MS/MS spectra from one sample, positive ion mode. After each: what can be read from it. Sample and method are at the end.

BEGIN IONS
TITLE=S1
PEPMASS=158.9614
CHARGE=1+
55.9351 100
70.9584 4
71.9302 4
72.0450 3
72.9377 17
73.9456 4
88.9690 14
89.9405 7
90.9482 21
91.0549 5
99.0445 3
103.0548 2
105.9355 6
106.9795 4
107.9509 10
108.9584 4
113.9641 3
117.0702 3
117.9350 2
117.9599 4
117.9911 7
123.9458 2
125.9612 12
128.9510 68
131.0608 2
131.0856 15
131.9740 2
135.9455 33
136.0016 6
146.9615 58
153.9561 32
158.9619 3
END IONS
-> Reads as inorganic or metal-containing ion. Confidence 0.80. Retention 2.2 min.

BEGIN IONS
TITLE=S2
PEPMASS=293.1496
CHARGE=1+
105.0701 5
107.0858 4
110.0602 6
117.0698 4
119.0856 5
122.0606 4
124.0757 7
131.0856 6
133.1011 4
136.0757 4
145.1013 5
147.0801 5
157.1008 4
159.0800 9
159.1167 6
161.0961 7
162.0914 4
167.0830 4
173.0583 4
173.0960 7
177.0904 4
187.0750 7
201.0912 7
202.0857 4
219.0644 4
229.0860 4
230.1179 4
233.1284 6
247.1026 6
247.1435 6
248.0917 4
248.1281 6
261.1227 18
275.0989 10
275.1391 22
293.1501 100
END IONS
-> Precursor loses H2O to 275.1391, CH3NO to 248.1281, CH2O2 to 247.1435, C2H4O2 to 233.1284. Fragments: 275.1391 C15H19N2O3+, 159.0800 C11H11O+. Ion C15H21N2O4+, likely [M+H]+ of C15H20N2O4; structure open. Confidence 0.83. Retention 2.2 min.

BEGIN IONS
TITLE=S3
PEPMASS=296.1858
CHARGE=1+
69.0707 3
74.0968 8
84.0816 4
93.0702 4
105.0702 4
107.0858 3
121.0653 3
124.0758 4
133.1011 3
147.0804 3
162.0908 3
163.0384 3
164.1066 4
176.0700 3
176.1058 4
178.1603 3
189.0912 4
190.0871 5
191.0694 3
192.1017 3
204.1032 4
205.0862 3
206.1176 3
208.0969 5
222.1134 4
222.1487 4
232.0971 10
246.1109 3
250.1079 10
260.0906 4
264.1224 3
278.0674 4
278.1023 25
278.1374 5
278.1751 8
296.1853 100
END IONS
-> Precursor loses H2O to 278.1751. Main product ions: 278.1751 C16H24NO3+, 208.0969 C11H14NO3+, 74.0968 C4H12N+. Ion formula probably C16H26NO4+. Retention 2.2 min.

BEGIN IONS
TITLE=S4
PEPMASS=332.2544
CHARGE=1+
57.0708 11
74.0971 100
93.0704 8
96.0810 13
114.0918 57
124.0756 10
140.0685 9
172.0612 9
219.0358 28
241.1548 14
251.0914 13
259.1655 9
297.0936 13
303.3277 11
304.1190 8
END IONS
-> Ion formula probably C16H34N3O4+. Another ion of the same compound would help confirm this. Confidence 0.61. Retention 2.2 min.

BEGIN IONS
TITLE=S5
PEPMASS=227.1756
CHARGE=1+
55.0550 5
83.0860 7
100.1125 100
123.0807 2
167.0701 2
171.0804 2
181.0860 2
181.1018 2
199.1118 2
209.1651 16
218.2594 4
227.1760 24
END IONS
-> Precursor loses H2O to 209.1651. [M+H]+ of C12H22N2O2; best candidate, uncertain: 1,8-diazacyclotetradecane-2,7-dione, O=C1CCCCC(=O)NCCCCCCN1. Confidence 0.60. Retention 2.3 min.
Structure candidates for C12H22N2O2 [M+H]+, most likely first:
  0.60 1,8-diazacyclotetradecane-2,7-dione, O=C1CCCCC(=O)NCCCCCCN1
  0.40 something else

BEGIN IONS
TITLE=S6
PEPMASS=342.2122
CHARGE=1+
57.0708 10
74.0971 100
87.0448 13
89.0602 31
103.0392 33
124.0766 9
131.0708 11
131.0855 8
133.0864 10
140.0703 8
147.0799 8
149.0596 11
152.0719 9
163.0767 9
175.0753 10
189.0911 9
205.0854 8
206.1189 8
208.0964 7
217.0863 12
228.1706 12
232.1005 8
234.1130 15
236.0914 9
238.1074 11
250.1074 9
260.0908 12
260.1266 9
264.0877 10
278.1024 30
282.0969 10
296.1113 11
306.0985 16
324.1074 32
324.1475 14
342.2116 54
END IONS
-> Assigned ions: 149.0596 C9H9O2+, 133.0864 C6H13O3+, 131.0708 C6H11O3+, 103.0392 C4H7O3+, 89.0602 C4H9O2+, 87.0448 C4H7O2+. Ion formula probably C14H32NO8+. Confidence 0.85. Retention 2.3 min.

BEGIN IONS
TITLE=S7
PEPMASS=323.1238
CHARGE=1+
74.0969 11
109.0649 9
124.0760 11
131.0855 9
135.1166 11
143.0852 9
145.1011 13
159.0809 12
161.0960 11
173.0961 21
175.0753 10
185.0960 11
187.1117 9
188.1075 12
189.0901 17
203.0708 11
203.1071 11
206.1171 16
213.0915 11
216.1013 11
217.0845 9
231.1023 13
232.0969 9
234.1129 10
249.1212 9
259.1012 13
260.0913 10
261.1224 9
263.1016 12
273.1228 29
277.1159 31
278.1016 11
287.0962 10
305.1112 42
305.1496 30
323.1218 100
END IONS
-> Fragments with one fitting formula: 173.0961 C12H13O+, 161.0960 C11H13O+, 145.1011 C11H13+, 124.0760 C7H10NO+, 74.0969 C4H12N+. Retention 2.3 min.

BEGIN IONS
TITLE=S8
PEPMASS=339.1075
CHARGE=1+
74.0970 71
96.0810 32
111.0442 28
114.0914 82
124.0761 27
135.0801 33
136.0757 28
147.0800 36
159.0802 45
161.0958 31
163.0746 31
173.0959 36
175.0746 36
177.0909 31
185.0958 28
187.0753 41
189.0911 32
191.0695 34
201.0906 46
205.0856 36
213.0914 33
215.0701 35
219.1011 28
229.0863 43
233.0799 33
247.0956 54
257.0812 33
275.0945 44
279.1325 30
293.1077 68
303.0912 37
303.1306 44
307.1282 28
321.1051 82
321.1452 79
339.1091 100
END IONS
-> Precursor loses C6H8O6 to 163.0746. Composition C16H19O8+; not identified further. A better scan would help confirm this. Retention 2.3 min.

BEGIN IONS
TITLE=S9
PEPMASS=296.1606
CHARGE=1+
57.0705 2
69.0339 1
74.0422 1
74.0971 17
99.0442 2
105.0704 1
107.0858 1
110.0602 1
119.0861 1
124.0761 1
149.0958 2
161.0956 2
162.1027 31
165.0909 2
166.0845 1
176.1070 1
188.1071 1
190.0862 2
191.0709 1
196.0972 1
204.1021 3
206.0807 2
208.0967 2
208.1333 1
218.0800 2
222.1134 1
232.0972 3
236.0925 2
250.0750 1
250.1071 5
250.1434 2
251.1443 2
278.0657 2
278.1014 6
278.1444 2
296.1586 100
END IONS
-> Fragments with one fitting formula: 162.1027 C9H12N3+, 99.0442 C5H7O2+, 74.0971 C4H12N+, 57.0705 C4H9+. Ranked ion formulas (unconfirmed): C14H22N3O4+, score 0.40. Retention 2.4 min.

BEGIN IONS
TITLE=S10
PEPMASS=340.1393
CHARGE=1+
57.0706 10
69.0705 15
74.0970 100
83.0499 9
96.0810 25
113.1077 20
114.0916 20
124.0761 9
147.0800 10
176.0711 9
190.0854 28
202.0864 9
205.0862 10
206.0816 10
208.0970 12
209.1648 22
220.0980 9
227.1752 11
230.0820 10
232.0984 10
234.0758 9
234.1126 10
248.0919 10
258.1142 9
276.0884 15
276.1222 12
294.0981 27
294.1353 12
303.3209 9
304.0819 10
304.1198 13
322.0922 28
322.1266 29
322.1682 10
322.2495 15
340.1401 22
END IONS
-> Precursor loses 2 H2O to 304.1198, CH2O2 to 294.1353, C2H6O to 294.0981, C5H8O4 to 208.0970. Fragment formulas: 294.0981 C14H16NO6+, 74.0970 C4H12N+. Ion formula probably C16H22NO7+. Confidence 0.84. Retention 2.4 min.

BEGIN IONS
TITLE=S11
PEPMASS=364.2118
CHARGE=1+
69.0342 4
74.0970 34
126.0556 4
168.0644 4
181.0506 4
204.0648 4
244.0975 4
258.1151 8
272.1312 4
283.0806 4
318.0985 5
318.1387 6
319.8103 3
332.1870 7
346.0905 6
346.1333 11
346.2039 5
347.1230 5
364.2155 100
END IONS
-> Precursor loses CH4O to 332.1870. Fragments with one fitting formula: 126.0556 C6H8NO2+, 74.0970 C4H12N+. Retention 2.4 min.

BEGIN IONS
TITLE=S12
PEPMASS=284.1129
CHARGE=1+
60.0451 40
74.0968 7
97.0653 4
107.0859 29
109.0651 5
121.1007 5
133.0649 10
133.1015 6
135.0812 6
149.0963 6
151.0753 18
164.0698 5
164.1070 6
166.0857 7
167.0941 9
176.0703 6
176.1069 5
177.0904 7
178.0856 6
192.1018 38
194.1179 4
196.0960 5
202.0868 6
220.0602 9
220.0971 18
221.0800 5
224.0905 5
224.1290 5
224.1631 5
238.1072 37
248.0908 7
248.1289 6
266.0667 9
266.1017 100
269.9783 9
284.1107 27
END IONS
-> Precursor loses CH2O2 to 238.1072, CH2O2 + H2O to 220.0971. Ion C13H18NO6+, likely [M+H]+ of C13H17NO6; structure open. Confidence 0.96. Retention 2.4 min.

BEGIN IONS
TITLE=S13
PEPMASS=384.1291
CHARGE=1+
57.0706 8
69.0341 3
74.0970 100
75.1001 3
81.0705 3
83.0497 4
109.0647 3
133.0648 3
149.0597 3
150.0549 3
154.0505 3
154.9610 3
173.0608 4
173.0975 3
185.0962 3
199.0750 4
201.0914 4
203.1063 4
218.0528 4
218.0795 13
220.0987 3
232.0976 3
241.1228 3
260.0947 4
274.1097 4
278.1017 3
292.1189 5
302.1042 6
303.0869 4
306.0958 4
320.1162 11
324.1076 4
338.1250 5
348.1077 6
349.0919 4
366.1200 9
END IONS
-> Composition C17H22NO9+; not identified further. A better scan would help confirm this. Confidence 0.93. Retention 2.4 min.

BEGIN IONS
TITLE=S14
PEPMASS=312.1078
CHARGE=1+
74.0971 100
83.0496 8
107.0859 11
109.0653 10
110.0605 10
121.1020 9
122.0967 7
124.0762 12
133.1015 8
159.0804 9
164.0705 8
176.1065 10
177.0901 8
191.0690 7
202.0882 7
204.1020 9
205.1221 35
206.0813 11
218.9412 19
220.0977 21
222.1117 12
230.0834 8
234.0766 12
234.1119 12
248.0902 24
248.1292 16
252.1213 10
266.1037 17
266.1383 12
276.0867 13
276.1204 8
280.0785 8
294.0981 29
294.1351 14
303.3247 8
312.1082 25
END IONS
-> Precursor loses H2O to 294.0981, 2 H2O to 276.0867, CH2O2 to 266.1037. Ion C14H18NO7+, likely [M+H]+ of C14H17NO7; structure open. Confidence 0.80. Retention 2.5 min.
Structure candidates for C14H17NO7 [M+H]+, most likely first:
  0.28 O=C(O)CCC(NC(Cc1ccc(O)cc1)C(=O)O)C(=O)O
  0.06 Dhurrin, N#CC(OC1OC(CO)C(O)C(O)C1O)c1ccc(O)cc1
  0.66 something else

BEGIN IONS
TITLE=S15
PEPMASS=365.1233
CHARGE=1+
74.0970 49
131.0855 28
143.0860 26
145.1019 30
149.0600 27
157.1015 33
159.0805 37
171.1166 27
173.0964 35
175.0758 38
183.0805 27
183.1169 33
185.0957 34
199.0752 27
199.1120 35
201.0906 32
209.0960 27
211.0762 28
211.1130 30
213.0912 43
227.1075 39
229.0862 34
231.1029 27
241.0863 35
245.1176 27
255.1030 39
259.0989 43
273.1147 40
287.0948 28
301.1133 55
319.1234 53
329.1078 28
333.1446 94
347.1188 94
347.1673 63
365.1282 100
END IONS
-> Fragments: 255.1030 C16H15O3+, 227.1075 C15H15O2+, 213.0912 C14H13O2+. Ion C18H21O8+, likely [M+H]+ of C18H20O8; structure open. Confidence 0.86. Retention 2.5 min.

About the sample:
Source given for the study: environmental samples
MS platform: Q Exactive HF
Preparation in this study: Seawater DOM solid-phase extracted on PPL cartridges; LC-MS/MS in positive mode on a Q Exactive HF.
Sample: extract: PPL solid-phase extraction; setting: incubation experiment E3; method: LC-MS/MS positive mode, Q Exactive HF; material: seawater dissolved organic matter
Dataset: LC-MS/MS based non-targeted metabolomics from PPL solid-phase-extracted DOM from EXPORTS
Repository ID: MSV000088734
